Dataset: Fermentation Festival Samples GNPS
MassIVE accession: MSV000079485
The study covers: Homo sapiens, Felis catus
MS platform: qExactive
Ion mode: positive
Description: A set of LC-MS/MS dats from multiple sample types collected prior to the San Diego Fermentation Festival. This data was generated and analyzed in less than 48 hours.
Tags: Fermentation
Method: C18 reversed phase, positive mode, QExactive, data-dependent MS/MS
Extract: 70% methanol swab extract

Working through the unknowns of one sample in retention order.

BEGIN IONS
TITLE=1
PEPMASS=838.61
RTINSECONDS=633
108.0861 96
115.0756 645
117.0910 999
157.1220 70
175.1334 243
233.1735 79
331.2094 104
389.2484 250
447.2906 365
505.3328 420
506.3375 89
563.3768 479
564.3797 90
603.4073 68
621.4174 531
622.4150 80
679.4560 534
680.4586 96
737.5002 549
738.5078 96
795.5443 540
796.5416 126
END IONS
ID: Small ions: 157.1220 C9H17O2+, 117.0910 C6H13O2+, 115.0756 C6H11O2+.

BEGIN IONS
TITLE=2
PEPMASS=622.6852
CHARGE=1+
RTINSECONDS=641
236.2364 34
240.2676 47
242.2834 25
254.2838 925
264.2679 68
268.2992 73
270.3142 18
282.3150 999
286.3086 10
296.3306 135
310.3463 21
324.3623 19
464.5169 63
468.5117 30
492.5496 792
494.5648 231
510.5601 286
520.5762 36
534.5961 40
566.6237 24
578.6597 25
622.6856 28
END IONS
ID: Not annotated.

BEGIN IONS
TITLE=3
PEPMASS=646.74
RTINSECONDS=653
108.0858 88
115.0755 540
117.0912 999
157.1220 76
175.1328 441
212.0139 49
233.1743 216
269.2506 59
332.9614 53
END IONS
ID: Small ions: 157.1220 C9H17O2+, 117.0912 C6H13O2+, 115.0755 C6H11O2+.

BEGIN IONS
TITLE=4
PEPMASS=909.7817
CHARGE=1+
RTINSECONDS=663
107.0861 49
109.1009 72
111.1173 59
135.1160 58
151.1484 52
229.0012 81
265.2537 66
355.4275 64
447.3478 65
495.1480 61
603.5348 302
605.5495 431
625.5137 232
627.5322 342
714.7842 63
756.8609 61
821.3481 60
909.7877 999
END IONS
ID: Small ions: 151.1484 C11H19+, 111.1173 C8H15+, 109.1009 C8H13+, 107.0861 C8H11+.

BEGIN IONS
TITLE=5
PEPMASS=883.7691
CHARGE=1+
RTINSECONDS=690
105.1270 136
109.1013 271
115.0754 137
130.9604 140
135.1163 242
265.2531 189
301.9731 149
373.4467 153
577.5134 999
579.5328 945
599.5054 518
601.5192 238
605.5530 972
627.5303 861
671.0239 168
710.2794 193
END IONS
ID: Small ions: 135.1163 C10H15+, 115.0754 C6H11O2+, 109.1013 C8H13+.

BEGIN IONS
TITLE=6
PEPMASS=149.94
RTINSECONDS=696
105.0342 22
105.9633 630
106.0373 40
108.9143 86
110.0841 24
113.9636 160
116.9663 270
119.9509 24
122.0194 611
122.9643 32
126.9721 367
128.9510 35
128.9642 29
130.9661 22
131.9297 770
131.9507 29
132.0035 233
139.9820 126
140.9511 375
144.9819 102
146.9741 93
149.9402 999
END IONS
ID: Likely inorganic or metal-containing ion. Estimated probability 0.80.

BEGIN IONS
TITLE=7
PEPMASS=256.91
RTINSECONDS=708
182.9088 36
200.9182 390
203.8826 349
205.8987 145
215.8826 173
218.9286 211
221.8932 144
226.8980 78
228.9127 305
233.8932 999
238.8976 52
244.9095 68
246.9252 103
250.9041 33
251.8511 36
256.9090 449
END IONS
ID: Likely inorganic or metal-containing ion. Estimated probability 0.80.

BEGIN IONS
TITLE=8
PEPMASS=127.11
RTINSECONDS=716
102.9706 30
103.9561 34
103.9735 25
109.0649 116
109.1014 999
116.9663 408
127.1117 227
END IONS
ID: Unknown.

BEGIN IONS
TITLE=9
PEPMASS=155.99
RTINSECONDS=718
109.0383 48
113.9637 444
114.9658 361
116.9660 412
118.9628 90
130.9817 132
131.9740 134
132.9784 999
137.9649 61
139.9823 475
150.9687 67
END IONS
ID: Likely inorganic or metal-containing ion. Estimated probability 0.80.

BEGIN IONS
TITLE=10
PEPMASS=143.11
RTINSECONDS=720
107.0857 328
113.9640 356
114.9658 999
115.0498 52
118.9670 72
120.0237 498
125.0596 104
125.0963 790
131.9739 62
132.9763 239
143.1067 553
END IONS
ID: Unassigned.
